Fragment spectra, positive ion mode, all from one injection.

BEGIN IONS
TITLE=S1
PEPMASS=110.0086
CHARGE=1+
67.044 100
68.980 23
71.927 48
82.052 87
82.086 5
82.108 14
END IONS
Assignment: Likely inorganic or metal-containing ion. A better scan would help confirm this. Eluted at 1372 s.

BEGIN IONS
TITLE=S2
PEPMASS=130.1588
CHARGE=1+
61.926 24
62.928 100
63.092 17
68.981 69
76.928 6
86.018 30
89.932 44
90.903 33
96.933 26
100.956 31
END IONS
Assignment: Tentative composition C8H20N+. Some main peaks are unassigned, so the spectrum may be mixed. Eluted at 1377 s.

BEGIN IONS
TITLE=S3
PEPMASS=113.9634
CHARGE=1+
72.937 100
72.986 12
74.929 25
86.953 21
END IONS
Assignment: Likely inorganic or metal-containing ion. Eluted at 1377 s.

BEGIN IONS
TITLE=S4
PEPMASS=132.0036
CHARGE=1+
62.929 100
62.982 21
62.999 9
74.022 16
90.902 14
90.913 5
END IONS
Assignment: Likely inorganic or metal-containing ion. Eluted at 1380 s.

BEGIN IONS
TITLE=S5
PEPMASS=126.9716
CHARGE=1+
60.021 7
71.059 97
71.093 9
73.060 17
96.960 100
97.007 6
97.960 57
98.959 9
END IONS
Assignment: Likely inorganic or metal-containing ion. A better scan would help confirm this. Eluted at 1382 s.

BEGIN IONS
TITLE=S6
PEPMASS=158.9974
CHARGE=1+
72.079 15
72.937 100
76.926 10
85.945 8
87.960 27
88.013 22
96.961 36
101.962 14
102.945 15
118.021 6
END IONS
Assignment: Likely inorganic or metal-containing ion. Eluted at 1383 s.

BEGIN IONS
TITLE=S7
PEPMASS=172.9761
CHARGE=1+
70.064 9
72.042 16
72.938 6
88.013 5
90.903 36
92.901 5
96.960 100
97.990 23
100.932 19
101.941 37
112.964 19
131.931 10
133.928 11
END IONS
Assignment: Tentative composition C4H7Cl2O3+. Some main peaks are unassigned, so the spectrum may be mixed. Eluted at 1383 s.

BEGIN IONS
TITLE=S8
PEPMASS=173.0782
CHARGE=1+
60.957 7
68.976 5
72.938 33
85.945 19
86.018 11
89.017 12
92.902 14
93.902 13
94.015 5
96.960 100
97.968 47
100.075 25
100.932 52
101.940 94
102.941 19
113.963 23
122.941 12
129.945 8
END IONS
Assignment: Likely inorganic or metal-containing ion. A better scan would help confirm this. Eluted at 1385 s.

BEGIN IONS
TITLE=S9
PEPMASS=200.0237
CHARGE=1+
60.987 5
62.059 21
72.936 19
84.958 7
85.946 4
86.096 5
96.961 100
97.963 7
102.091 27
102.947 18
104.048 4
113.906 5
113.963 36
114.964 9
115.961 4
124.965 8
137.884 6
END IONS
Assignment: Likely inorganic or metal-containing ion. Eluted at 1385 s.

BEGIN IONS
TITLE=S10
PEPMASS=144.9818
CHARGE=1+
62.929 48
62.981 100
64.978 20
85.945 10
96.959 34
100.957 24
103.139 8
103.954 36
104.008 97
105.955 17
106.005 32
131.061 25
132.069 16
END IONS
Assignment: Likely inorganic or metal-containing ion. A better scan would help confirm this. Eluted at 1388 s.

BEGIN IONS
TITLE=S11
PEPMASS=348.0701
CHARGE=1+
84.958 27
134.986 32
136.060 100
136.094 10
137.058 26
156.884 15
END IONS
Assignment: Ion C10H15N5O7P+, likely [M+H]+ of C10H14N5O7P; structure open. Eluted at 1388 s.
Candidates for C10H14N5O7P [M+H]+, with the chance of each: 30% 2'-Adenylic acid, Nc1ncnc2c1ncn2C1OC(CO)C(O)C1OP(=O)(O)O | 4% 3'-AMP, Nc1ncnc2c1ncn2C1OC(CO)C(OP(=O)(O)O)C1O | 66% none of these
Annotated peaks: m/z 136.060 C4H10NO4+

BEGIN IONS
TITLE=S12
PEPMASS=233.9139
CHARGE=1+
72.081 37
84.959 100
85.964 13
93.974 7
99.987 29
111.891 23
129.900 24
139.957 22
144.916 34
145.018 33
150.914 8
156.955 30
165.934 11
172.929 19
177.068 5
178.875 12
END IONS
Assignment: Likely inorganic or metal-containing ion. Eluted at 1388 s.

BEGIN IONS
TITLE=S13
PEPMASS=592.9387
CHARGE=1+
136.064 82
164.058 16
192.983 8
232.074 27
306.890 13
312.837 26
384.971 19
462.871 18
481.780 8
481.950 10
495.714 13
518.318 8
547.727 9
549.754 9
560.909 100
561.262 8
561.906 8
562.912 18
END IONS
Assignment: Likely inorganic or metal-containing ion. Eluted at 1391 s.

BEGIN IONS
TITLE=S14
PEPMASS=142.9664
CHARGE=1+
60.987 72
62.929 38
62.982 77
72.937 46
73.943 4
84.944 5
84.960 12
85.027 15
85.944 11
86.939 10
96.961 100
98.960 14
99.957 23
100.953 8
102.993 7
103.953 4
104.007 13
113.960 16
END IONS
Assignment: Likely inorganic or metal-containing ion. Eluted at 1396 s.

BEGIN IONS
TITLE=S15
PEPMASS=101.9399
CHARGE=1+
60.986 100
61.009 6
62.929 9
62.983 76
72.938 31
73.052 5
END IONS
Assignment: Likely inorganic or metal-containing ion. Eluted at 1396 s.

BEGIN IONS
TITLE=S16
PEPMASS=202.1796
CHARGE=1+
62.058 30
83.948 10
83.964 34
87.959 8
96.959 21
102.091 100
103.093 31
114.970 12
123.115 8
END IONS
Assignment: Likely 4-Hydroxy-1-(2-hydroxyethyl)-2,2,6,6-tetramethylpiperidine, CC1(C)CC(O)CC(C)(C)N1CCO (C11H23NO2, [M+H]+). Some main peaks are unassigned, so the spectrum may be mixed. Eluted at 1396 s.

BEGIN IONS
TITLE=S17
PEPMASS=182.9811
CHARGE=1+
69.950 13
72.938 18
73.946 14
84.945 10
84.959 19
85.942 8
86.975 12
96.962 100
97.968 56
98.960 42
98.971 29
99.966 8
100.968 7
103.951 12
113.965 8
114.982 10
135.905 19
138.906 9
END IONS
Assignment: Likely inorganic or metal-containing ion. Eluted at 1396 s.

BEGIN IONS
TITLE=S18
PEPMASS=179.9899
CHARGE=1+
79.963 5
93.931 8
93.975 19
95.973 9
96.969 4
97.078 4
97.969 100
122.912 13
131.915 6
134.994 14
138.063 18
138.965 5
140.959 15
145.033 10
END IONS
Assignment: Likely inorganic or metal-containing ion. Eluted at 1397 s.

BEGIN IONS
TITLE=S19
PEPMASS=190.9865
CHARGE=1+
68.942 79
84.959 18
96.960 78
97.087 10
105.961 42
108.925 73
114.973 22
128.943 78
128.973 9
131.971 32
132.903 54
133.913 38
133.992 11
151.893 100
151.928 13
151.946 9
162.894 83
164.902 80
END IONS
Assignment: Likely inorganic or metal-containing ion. Eluted at 1398 s.

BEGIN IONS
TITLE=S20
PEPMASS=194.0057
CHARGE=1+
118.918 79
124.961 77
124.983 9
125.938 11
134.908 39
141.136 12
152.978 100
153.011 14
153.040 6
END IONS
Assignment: Likely inorganic or metal-containing ion. Eluted at 1399 s.

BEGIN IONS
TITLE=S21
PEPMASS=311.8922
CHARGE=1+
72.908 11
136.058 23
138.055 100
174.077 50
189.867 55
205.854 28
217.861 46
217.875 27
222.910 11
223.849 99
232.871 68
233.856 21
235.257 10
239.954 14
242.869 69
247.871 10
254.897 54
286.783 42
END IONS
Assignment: Likely inorganic or metal-containing ion. Eluted at 1399 s.

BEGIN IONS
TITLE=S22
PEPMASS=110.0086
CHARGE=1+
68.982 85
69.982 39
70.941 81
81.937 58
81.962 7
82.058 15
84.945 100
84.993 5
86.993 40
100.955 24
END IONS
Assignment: Likely inorganic or metal-containing ion. Eluted at 1401 s.

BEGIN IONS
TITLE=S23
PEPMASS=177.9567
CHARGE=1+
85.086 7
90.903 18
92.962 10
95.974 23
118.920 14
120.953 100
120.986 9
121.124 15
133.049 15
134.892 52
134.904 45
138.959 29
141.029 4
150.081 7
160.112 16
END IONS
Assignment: Likely inorganic or metal-containing ion. Eluted at 1401 s.

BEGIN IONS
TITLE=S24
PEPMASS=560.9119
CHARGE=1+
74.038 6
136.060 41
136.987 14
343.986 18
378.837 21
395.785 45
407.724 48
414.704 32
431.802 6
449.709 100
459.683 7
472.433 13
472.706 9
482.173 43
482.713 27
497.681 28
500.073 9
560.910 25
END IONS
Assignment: Likely inorganic or metal-containing ion. Eluted at 1402 s.

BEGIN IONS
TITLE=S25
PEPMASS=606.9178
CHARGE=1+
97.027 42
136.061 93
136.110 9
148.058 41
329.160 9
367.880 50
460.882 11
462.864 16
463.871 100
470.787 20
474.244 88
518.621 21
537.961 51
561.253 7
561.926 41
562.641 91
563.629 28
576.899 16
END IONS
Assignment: Likely inorganic or metal-containing ion. Eluted at 1402 s.

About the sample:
Source: Homo sapiens
Acquired on: 6540 Q-TOF LC/MS
Preparation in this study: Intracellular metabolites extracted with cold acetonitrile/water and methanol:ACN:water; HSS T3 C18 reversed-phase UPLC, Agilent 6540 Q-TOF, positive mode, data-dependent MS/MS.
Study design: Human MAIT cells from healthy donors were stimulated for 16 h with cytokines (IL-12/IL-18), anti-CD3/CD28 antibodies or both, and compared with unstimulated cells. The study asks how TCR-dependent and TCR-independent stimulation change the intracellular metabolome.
Sample metadata: treatment: IL-12/IL-18 cytokines; material: MAIT cells (CD161+ TCR Va7.2+), intracellular extract; time: 16 h
Project: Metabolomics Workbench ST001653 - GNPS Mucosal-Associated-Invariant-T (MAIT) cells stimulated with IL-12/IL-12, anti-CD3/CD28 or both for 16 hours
